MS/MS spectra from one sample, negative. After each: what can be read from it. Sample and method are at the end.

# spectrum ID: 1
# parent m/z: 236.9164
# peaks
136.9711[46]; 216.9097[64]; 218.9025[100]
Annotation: Likely inorganic or metal-containing ion. A better scan would help confirm this. RT 695 s.

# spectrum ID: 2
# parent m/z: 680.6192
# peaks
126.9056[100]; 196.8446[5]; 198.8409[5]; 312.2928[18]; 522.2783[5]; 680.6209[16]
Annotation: Tentative composition C42H82NO5-. A better scan would help confirm this. Much of the strong signal is not assigned to this ion. RT 667 s.

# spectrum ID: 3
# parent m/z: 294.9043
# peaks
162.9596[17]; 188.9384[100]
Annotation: Likely inorganic or metal-containing ion. RT 718 s.

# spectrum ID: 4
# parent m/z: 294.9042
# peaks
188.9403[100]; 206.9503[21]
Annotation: Likely inorganic or metal-containing ion. RT 721 s.

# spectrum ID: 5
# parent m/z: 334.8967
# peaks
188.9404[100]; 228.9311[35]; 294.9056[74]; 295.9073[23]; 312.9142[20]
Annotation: Likely inorganic or metal-containing ion. RT 725 s.

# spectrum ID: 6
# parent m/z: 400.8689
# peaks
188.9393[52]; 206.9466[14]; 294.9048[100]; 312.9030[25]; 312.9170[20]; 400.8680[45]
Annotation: Likely inorganic or metal-containing ion. RT 720 s.

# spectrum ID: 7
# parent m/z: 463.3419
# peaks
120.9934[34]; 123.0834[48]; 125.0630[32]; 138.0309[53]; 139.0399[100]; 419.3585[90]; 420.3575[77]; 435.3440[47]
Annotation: Tentative composition C28H47O5-. A better scan would help confirm this. RT 668 s.

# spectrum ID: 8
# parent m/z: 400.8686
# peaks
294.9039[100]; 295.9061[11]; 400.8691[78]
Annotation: Likely inorganic or metal-containing ion. RT 726 s.

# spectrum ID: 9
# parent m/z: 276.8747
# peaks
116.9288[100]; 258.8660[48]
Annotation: Likely inorganic or metal-containing ion. A better scan would help confirm this. RT 702 s.

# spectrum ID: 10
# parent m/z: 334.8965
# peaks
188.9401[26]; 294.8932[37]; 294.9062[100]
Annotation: Likely inorganic or metal-containing ion. A better scan would help confirm this. RT 716 s.

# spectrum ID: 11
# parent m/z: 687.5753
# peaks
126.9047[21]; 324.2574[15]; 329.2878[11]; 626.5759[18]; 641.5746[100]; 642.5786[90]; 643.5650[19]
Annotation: Likely inorganic or metal-containing ion. RT 667 s.

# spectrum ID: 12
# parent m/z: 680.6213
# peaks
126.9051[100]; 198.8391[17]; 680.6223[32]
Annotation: Tentative composition C42H82NO5-. A better scan would help confirm this. Much of the strong signal is not assigned to this ion. RT 673 s.

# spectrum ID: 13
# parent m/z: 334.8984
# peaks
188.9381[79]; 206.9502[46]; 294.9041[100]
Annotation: Likely inorganic or metal-containing ion. RT 715 s.

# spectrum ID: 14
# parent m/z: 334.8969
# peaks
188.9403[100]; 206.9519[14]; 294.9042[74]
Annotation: Likely inorganic or metal-containing ion. RT 717 s.

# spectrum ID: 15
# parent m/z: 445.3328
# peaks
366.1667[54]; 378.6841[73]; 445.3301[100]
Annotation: Tentative composition C28H45O4-. This ion alone may not settle the call. Much of the strong signal is not assigned to this ion. RT 663 s.

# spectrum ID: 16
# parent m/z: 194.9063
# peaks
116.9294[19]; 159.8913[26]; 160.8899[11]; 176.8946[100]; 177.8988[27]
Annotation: Likely inorganic or metal-containing ion. RT 720 s.

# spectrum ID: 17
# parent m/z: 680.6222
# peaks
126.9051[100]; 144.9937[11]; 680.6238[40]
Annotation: Tentative composition C42H82NO5-. A better scan would help confirm this. Much of the strong signal is not assigned to this ion. RT 670 s.

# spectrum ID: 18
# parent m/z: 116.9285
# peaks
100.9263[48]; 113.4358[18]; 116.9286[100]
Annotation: Likely inorganic or metal-containing ion. A better scan would help confirm this. RT 698 s.

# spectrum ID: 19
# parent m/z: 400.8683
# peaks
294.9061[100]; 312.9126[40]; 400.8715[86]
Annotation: Likely inorganic or metal-containing ion. A better scan would help confirm this. RT 715 s.

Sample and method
Organism or sample type: Asparagopsis taxiformis
Acquired on: Bruker timsTOF
Time: Summer
Sampling year: 2022
Material: gametophyte thalli
Sample: month: 8; fractiontype: B'
Dataset: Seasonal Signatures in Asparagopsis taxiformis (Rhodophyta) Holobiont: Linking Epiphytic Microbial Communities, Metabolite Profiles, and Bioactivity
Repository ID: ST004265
